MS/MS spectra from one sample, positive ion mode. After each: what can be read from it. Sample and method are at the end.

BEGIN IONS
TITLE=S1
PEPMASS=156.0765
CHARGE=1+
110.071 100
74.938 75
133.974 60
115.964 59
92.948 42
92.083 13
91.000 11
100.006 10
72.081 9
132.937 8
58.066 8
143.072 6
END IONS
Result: [M+H]+ of C6H9N3O2; a weak lead is histidine, NC(Cc1c[nH]cn1)C(=O)O or something close to it. Much of the strong signal is not assigned to this ion. It comes off at 16.3 min. Collision energy 40.

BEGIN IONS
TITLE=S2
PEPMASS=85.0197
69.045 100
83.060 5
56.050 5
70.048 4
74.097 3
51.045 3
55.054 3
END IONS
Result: Not annotated. The spectrum may be mixed. It comes off at 17.4 min. Collision energy 40.

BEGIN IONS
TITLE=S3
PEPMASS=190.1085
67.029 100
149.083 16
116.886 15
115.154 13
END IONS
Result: C9H12N5+; most likely C9H11N5 as [M+H]+. No structure assigned. It comes off at 17.2 min. Collision energy 40.
Peaks: 67.029: C3H3N2+; 149.083: C7H9N4+

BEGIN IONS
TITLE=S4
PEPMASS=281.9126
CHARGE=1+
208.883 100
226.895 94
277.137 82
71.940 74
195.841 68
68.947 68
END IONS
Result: Reads as inorganic or metal-containing ion. It comes off at 15.9 min. Collision energy 40.

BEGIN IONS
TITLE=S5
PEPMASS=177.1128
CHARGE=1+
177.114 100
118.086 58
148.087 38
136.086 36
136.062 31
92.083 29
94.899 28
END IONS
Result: Tentative composition C9H13N4+. This ion alone may not settle the call. It comes off at 17.0 min. Collision energy 40.

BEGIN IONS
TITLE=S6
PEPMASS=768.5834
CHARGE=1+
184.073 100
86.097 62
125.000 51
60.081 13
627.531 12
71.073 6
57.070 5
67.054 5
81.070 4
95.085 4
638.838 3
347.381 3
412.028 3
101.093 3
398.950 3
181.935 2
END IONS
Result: Not annotated. It comes off at 16.2 min. Collision energy 40.

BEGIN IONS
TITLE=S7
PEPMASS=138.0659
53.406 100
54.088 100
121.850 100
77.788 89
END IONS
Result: The ion is C6H8N3O+. This scan alone may not settle the call. Much of the strong signal is not assigned to this ion. It comes off at 17.2 min. Collision energy 40.

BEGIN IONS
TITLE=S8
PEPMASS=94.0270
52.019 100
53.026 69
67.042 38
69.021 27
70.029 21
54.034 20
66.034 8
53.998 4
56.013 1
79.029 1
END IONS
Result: Unknown. The spectrum may be mixed. It comes off at 17.4 min. Collision energy 40.

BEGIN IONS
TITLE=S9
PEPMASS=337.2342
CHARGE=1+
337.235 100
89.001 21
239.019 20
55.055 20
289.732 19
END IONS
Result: Likely Dibutyl sebacate, CCCCOC(=O)CCCCCCCCC(=O)OCCCC (C18H34O4, [M+Na]+). Class: Fatty Acyls. This ion alone may not settle the call. It comes off at 16.0 min. Collision energy 40.
Peaks: 55.055: C4H7+; 337.235: C18H34NaO4+ precursor

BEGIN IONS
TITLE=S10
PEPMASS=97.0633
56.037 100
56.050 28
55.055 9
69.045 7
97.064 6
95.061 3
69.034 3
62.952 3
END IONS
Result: No annotation. The spectrum may be mixed. It comes off at 17.3 min. Collision energy 40.

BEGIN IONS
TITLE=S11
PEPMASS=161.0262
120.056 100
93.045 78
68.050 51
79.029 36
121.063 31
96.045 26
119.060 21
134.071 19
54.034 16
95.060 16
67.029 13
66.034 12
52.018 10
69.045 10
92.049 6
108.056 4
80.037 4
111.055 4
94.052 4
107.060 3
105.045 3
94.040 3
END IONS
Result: No annotation. The spectrum may be mixed. It comes off at 17.3 min. Collision energy 40.

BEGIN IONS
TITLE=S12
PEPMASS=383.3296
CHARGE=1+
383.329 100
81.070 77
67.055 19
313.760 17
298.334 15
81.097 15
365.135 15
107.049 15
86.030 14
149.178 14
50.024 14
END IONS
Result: Tentative composition C27H43O+. It comes off at 16.9 min. Collision energy 40.
Possible structures (probability): 0.17 CC(C)CCCC(C)C1CCC2C3C(C=O)=C4C=CCCC4(C)C3CCC12C as [M+H]+; 0.05 CC(C)CCCC(C)C1CCC2C3CC(=O)C4=CC=CCC4(C)C3CCC12C as [M+H]+; 0.04 CC(C)CCCC(C)C1CCC2C3C=CC4(OO)CC(O)CCC4(C)C3CCC12C as [M+H-2H2O]+; 0.74 not listed
Peaks: 67.055: C5H7+; 81.070: C6H9+; 107.049: C7H7O+; 383.329: C27H43O+ precursor

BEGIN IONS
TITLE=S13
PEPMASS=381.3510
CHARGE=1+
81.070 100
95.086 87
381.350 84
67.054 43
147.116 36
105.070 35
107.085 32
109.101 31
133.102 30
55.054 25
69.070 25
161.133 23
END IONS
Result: Unassigned. It comes off at 16.7 min. Collision energy 40.

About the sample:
Source: Canis lupus familiaris
Instrument: Thermo Q Exactive Orbitrap
Material: serum
Sample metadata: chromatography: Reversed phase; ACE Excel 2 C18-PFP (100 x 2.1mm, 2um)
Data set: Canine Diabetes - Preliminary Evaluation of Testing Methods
